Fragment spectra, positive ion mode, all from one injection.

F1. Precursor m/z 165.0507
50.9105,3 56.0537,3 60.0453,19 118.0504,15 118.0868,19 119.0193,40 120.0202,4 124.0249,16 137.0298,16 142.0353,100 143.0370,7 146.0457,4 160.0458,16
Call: Likely magnesium adduct ion: MgC6H9N2O2+. This scan alone may not settle the call. Confidence 0.92. tR 10.9 min.

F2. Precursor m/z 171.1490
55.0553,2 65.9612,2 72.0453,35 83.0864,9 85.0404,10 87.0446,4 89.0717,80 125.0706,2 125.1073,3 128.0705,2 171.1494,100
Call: Small ions: 89.0717 C3H9N2O+, 85.0404 C3H5N2O+, 83.0864 C6H11+, 72.0453 C3H6NO+. tR 11.0 min.

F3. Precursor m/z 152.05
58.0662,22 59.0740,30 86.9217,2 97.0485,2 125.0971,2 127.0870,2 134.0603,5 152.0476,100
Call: Small ions: 58.0662 C3H8N+. tR 11.0 min.

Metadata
Sample origin: Mesorhizobium_sp
Acquired on: Q Exactive
Preparation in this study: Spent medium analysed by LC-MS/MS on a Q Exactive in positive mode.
Sample metadata: strain: URHA0056; material: spent medium; method: Q Exactive, positive mode, LC-MS/MS; treatment: bacterial isolate incubation in plant exudates
Dataset: Avena isolates exudates uptake
Tags: Avena, isolates, exudates, uptake
